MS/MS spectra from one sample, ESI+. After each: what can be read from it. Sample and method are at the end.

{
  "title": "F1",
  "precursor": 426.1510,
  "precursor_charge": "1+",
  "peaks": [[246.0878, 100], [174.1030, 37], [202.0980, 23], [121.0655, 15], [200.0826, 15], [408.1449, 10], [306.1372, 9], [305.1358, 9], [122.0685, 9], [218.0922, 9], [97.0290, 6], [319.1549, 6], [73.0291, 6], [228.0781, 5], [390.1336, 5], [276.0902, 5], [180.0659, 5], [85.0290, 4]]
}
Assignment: Neutral losses: C6H12O6 to 246.0878. Fragments with one fitting formula: 174.1030 C10H12N3+, 121.0655 C8H9O+, 97.0290 C5H5O2+, 73.0291 C3H5O2+. Elutes at 4.2 min.

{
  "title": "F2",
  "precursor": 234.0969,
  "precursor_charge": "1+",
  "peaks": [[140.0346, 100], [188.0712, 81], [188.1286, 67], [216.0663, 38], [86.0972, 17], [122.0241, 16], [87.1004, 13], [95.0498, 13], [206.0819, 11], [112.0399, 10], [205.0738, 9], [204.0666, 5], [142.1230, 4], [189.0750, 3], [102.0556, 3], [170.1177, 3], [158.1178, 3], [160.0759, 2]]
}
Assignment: Best ion formula, uncertain: C9H16NO6+. May be an in-source fragment. Some main peaks are unassigned, so the spectrum may be mixed. Elutes at 4.2 min.

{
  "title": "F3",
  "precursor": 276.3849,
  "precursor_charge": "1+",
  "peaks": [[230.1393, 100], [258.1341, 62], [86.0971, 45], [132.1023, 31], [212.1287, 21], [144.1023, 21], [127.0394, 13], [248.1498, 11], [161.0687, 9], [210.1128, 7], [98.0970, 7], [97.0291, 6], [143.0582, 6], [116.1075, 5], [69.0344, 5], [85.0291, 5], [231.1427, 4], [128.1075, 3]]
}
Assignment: Unassigned. Elutes at 4.2 min.

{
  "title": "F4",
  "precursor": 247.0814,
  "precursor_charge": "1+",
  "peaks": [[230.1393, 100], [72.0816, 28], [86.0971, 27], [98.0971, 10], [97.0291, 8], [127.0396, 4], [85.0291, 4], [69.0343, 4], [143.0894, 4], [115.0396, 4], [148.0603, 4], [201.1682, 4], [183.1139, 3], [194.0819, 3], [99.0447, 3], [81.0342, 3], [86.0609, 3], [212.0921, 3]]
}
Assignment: Fragments with one fitting formula: 97.0291 C5H5O2+, 72.0816 C4H10N+. Elutes at 4.2 min.

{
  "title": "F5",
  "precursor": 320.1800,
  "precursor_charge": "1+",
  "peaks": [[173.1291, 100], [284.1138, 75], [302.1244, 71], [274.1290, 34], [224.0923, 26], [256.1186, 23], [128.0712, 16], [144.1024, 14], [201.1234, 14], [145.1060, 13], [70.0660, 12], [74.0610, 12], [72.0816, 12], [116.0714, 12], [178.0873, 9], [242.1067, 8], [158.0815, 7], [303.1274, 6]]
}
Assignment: Fragments with one fitting formula: 158.0815 C7H12NO3+, 116.0714 C5H10NO2+, 74.0610 C3H8NO+, 72.0816 C4H10N+, 70.0660 C4H8N+. Elutes at 4.2 min.

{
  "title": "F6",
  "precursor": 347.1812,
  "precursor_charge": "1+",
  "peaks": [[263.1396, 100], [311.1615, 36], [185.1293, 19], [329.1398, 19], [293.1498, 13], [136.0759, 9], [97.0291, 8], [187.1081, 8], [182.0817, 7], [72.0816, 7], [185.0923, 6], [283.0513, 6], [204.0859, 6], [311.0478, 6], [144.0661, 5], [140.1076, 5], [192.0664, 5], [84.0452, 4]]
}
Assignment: Neutral losses: 2 H2O to 311.1615, C6H10O5 to 185.1293. Fragments with one fitting formula: 144.0661 C6H10NO3+, 136.0759 C8H10NO+, 97.0291 C5H5O2+, 72.0816 C4H10N+. Tentative formulas, best first: C15H27N2O7+, score 0.46. Elutes at 4.2 min.

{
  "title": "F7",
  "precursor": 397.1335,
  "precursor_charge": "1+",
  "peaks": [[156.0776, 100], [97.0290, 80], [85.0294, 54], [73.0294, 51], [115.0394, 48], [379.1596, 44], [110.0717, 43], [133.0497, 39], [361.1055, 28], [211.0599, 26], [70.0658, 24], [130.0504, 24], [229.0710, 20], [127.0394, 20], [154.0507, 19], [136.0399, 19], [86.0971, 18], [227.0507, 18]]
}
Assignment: Neutral losses: C12H20O10 to 73.0294. Fragments with one fitting formula: 156.0776 C6H10N3O2+, 154.0507 C7H8NO3+, 130.0504 C5H8NO3+, 127.0394 C6H7O3+, 115.0394 C5H7O3+, 110.0717 C5H8N3+, 97.0290 C5H5O2+, 86.0971 C5H12N+, 85.0294 C4H5O2+, 70.0658 C4H8N+. Elutes at 4.2 min.

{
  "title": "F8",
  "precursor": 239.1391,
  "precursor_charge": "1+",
  "peaks": [[194.0815, 100, "C10H12NO3+ (loss of C2H7N)"], [165.0551, 32, "C9H9O3+ (loss of C3H10N2)"], [148.0760, 22, "C9H10NO+ (loss of C3H9NO2)"], [123.0445, 13, "C7H7O2+"], [147.0443, 10, "C9H7O2+ (loss of C3H12N2O)"], [84.0451, 7, "C4H6NO+"], [239.1399, 5, "C12H19N2O3+ precursor"], [119.0496, 5, "C8H7O+"], [129.0663, 4], [70.0658, 3], [89.0603, 3], [193.0703, 2], [135.0683, 2], [221.0931, 2], [222.0766, 2], [194.1161, 2], [204.0654, 1]]
}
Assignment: [M+H]+ of C12H18N2O3; a weak lead is NCCCNC(Cc1ccc(O)cc1)C(=O)O or something close to it. Likely class: Carboxylic acids and derivatives. (p = 0.70). Elutes at 4.2 min.
Ranked candidates for C12H18N2O3 [M+H]+: NCCCNC(Cc1ccc(O)cc1)C(=O)O 0.49 | not listed 0.51

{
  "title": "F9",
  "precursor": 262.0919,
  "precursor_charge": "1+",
  "peaks": [[216.1233, 100], [145.1059, 51], [130.0504, 39, "C5H8NO3+"], [244.1192, 35], [144.1024, 33, "C7H14NO2+"], [216.0868, 30, "C9H14NO5+ (loss of CH2O2)"], [97.0290, 29, "C5H5O2+"], [216.0453, 17], [84.0451, 15, "C4H6NO+"], [84.0815, 15, "C5H10N+"], [72.0815, 14, "C4H10N+"], [131.0344, 14, "C5H7O4+"], [136.0764, 14, "C8H10NO+"], [193.0981, 14], [146.0589, 13], [81.0341, 13, "C5H5O+"], [162.0349, 13], [108.0448, 13, "C6H6NO+"]]
}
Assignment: Best ion formula, uncertain: C10H16NO7+. Another ion of the same compound would help confirm this. (p = 0.88). Elutes at 4.2 min.

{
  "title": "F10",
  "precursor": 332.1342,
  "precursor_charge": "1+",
  "peaks": [[170.0815, 100, "C8H12NO3+"], [152.0709, 48, "C8H10NO2+"], [227.0749, 46], [86.0973, 38, "C5H12N+"], [332.1328, 37, "C14H22NO8+ precursor"], [267.1339, 37], [314.1282, 35], [116.0710, 30, "C5H10NO2+"], [70.0659, 28, "C4H8N+"], [197.1288, 27], [200.0917, 26, "C9H14NO4+"], [88.0765, 26, "C4H10NO+"], [132.1027, 24, "C6H14NO2+"], [226.0724, 24, "C10H12NO5+"], [130.0507, 23, "C5H8NO3+"], [81.0343, 19, "C5H5O+"], [273.1087, 19], [134.0603, 19, "C8H8NO+"]]
}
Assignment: Ion C14H22NO8+, likely [M+H]+ of C14H21NO8; structure open. (p = 0.83). Elutes at 4.2 min.

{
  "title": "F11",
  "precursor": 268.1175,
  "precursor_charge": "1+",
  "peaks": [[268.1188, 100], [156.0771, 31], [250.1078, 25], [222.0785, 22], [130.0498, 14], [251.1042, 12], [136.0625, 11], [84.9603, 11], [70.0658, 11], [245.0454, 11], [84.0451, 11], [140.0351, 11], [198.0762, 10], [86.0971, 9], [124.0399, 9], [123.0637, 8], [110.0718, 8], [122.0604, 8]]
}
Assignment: Neutral losses: H2O to 250.1078, C6H10O4 to 122.0604. Fragments with one fitting formula: 140.0351 C6H6NO3+, 136.0625 C5H6N5+, 124.0399 C6H6NO2+, 122.0604 C7H8NO+, 110.0718 C5H8N3+, 86.0971 C5H12N+, 84.0451 C4H6NO+, 70.0658 C4H8N+. Elutes at 4.2 min.

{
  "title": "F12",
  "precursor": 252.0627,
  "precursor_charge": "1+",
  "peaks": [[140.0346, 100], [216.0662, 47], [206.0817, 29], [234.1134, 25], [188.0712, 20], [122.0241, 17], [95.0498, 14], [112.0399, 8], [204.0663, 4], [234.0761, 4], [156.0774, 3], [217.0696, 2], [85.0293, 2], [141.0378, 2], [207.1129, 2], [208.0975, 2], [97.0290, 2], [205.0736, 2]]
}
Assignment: Fragments with one fitting formula: 140.0346 C6H6NO3+, 112.0399 C5H6NO2+, 95.0498 C6H7O+. Elutes at 4.2 min.

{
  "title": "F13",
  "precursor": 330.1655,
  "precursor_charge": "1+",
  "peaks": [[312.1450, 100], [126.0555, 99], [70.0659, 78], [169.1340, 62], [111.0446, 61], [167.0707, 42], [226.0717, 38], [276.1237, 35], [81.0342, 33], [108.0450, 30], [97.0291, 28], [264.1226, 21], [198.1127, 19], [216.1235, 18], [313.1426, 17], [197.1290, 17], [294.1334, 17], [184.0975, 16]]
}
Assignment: Fragments with one fitting formula: 169.1340 C9H17N2O+, 126.0555 C6H8NO2+, 111.0446 C6H7O2+, 108.0450 C6H6NO+, 97.0291 C5H5O2+, 81.0342 C5H5O+, 70.0659 C4H8N+. Elutes at 4.2 min.

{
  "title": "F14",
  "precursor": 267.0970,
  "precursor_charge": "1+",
  "peaks": [[267.0985, 100, "C12H15N2O5+ precursor"], [122.0605, 41, "C7H8NO+"], [221.1291, 34], [249.0878, 26, "C12H13N2O4+ (loss of H2O)"], [205.0986, 7, "C11H13N2O2+ (loss of CH2O3)"], [73.0291, 5, "C3H5O2+"], [249.1241, 5], [89.0603, 5, "C4H9O2+"], [150.0917, 5, "C9H12NO+"], [84.0451, 5, "C4H6NO+"], [222.0770, 4, "C11H12NO4+ (loss of CH3NO)"], [70.0659, 4, "C4H8N+"], [97.0292, 3, "C5H5O2+"], [86.0974, 3], [69.0342, 3, "C4H5O+"], [138.0555, 3, "C7H8NO2+"], [203.0820, 3, "C11H11N2O2+ (loss of CH2O2 + H2O)"], [221.0926, 3, "C11H13N2O3+ (loss of CH2O2)"]]
}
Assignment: Ion C12H15N2O5+, likely [M+H]+ of C12H14N2O5; structure open. (p = 0.78). Elutes at 4.2 min.

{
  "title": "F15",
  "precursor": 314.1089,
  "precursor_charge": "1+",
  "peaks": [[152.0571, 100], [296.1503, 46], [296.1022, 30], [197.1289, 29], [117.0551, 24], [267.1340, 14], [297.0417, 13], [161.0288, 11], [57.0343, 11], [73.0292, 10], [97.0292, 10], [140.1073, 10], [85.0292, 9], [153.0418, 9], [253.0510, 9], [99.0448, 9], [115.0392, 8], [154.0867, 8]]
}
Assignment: Neutral losses: C6H10O5 to 152.0571. Fragments with one fitting formula: 117.0551 C5H9O3+, 115.0392 C5H7O3+, 99.0448 C5H7O2+, 97.0292 C5H5O2+, 85.0292 C4H5O2+, 73.0292 C3H5O2+, 57.0343 C3H5O+. Elutes at 4.2 min.

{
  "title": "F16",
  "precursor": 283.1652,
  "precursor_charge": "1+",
  "peaks": [[283.1663, 100, "C14H23N2O4+ precursor"], [122.0687, 25], [121.0653, 22, "C8H9O+"], [193.1340, 8, "C11H17N2O+ (loss of C3H6O3)"], [70.0660, 7, "C4H8N+"], [265.1245, 6], [169.0356, 4], [81.0342, 4, "C5H5O+"], [84.0453, 4, "C4H6NO+"], [238.1075, 4, "C12H16NO4+ (loss of C2H7N)"], [162.0770, 4, "C6H12NO4+"], [152.0569, 4], [151.0954, 3], [150.0917, 3, "C9H12NO+"], [144.0656, 3, "C6H10NO3+"], [237.0919, 3], [89.0602, 3], [163.0791, 3]]
}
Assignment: Best ion formula, uncertain: C14H23N2O4+. Another ion of the same compound would help confirm this. (p = 0.68). Elutes at 4.2 min.

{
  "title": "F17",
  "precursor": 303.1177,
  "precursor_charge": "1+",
  "peaks": [[72.0816, 100, "C4H10N+"], [303.1195, 82, "C12H19N2O7+ precursor"], [285.1097, 73, "C12H17N2O6+ (loss of H2O)"], [225.0881, 58, "C10H13N2O4+ (loss of C2H6O3)"], [196.0968, 47, "C10H14NO3+"], [221.0922, 43, "C11H13N2O3+ (loss of CH6O4)"], [128.1074, 42, "C7H14NO+"], [129.1027, 41, "C6H13N2O+"], [148.0611, 32, "C5H10NO4+"], [70.0660, 30, "C4H8N+"], [258.1342, 30], [86.0972, 29, "C5H12N+"], [205.0825, 29, "C7H13N2O5+ (loss of C5H6O2)"], [239.1031, 25, "C11H15N2O4+ (loss of CH2O2 + H2O)"], [257.1126, 25], [142.0504, 23, "C6H8NO3+"], [285.1473, 22], [267.0981, 22, "C12H15N2O5+ (loss of 2 H2O)"]]
}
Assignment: Best ion formula, uncertain: C12H19N2O7+. (p = 0.80). Elutes at 4.2 min.

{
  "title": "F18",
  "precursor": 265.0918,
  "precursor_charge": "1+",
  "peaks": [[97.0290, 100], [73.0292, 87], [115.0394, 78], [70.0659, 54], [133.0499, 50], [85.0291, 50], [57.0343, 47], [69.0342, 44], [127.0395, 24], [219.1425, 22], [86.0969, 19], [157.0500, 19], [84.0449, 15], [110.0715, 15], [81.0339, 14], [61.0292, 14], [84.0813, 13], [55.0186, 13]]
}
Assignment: The ion at 133.0499 would be the monomer if this is a proton-bound dimer. Neutral losses: C5H8O4 to 133.0499, C6H12O6 to 85.0291. Fragments with one fitting formula: 127.0395 C6H7O3+, 115.0394 C5H7O3+, 110.0715 C5H8N3+, 97.0290 C5H5O2+, 86.0969 C5H12N+, 85.0291 C4H5O2+, 84.0813 C5H10N+, 84.0449 C4H6NO+, 81.0339 C5H5O+, 73.0292 C3H5O2+, 70.0659 C4H8N+, 69.0342 C4H5O+, 61.0292 C2H5O2+, 57.0343 C3H5O+, 55.0186 C3H3O+. Elutes at 4.2 min.

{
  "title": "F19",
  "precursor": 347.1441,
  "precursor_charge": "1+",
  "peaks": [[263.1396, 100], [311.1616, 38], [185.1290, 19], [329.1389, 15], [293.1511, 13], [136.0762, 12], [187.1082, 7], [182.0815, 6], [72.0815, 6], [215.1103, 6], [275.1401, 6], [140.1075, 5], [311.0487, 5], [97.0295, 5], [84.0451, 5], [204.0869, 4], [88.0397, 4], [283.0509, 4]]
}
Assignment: Fragments with one fitting formula: 140.1075 C8H14NO+, 136.0762 C8H10NO+, 72.0815 C4H10N+. Elutes at 4.2 min.

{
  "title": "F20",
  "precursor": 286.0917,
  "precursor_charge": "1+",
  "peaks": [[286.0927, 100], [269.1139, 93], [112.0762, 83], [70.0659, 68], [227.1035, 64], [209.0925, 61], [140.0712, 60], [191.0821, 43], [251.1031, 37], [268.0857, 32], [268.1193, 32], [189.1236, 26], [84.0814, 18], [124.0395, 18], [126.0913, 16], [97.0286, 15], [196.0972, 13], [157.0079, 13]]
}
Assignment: Best ion formula, uncertain: C12H16NO7+. May be an in-source fragment. Elutes at 4.2 min.

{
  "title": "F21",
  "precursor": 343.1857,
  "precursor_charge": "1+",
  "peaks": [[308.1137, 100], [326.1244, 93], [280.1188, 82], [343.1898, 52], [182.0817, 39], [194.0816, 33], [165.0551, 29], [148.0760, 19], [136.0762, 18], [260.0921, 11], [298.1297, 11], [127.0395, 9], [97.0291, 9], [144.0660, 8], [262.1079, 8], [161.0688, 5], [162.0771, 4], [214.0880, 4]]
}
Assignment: Neutral losses: C2H7N to 298.1297. Fragments with one fitting formula: 144.0660 C6H10NO3+, 136.0762 C8H10NO+, 127.0395 C6H7O3+, 97.0291 C5H5O2+. Elutes at 4.2 min.

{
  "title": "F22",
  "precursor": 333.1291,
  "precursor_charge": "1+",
  "peaks": [[267.1345, 100], [86.0972, 85, "C5H12N+"], [188.0927, 40, "C8H14NO4+"], [315.1183, 32], [154.0865, 29, "C8H12NO2+"], [170.0814, 28, "C8H12NO3+"], [273.1096, 27, "C11H17N2O6+ (loss of C2H4O2)"], [315.1574, 27], [130.0503, 27, "C5H8NO3+"], [127.0391, 26, "C6H7O3+"], [172.0611, 23, "C7H10NO4+"], [72.0816, 23, "C4H10N+"], [189.1240, 22, "C8H17N2O3+"], [118.0871, 22, "C5H12NO2+"], [255.0991, 22, "C11H15N2O5+ (loss of C2H6O3)"], [221.1295, 22, "C12H17N2O2+"], [238.0717, 19, "C11H12NO5+ (loss of C2H9NO3)"], [220.0940, 19]]
}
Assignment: Best ion formula, uncertain: C13H21N2O8+. (p = 0.82). Elutes at 4.2 min.

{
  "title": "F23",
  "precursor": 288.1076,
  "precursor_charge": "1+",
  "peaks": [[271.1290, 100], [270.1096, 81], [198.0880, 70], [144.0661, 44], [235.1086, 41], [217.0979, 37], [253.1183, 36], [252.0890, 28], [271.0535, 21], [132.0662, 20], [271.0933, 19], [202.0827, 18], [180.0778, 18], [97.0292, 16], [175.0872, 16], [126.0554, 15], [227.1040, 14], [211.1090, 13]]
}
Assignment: Neutral losses: 2 H2O to 252.0890, C6H10O5 to 126.0554. Fragments with one fitting formula: 144.0661 C6H10NO3+, 132.0662 C5H10NO3+, 126.0554 C6H8NO2+, 97.0292 C5H5O2+. Elutes at 4.2 min.

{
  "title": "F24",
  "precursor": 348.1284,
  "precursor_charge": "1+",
  "peaks": [[187.1082, 100], [136.0762, 59, "C8H10NO+"], [204.0866, 48, "C8H14NO5+"], [264.1427, 41], [97.0291, 39, "C5H5O2+"], [72.0816, 37, "C4H10N+"], [130.0869, 31, "C6H12NO2+"], [330.1173, 31], [312.1086, 30, "C14H18NO7+ (loss of 2 H2O)"], [84.0451, 28, "C4H6NO+"], [88.0402, 28, "C3H6NO2+"], [154.0865, 27, "C8H12NO2+"], [192.0657, 26], [348.1281, 23, "C14H22NO9+ precursor"], [111.0445, 21, "C6H7O2+"], [186.0763, 21, "C8H12NO4+"], [256.1291, 20], [198.0759, 19]]
}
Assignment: Best ion formula, uncertain: C14H22NO9+. May be an in-source fragment. (p = 0.69). Elutes at 4.2 min.

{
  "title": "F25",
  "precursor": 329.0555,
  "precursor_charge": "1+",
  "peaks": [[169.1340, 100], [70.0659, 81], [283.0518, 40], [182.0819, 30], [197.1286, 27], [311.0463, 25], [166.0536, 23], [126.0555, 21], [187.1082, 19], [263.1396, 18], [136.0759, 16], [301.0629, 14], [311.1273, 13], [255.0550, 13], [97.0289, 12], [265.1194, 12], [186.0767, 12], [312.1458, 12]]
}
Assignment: Neutral losses: H2O to 311.0463, CO to 301.0629, CH2O2 to 283.0518. Fragments with one fitting formula: 136.0759 C8H10NO+, 126.0555 C6H8NO2+, 97.0289 C5H5O2+, 70.0659 C4H8N+. Elutes at 4.2 min.

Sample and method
Source given for the study: cereal vinegar sediment (food)
Mass spectrometer: Q Exactive HF-X
This injection: material: cereal vinegar sediment; method: positive mode, HSS T3, Q Exactive HF-X; extract: 80% methanol
Study: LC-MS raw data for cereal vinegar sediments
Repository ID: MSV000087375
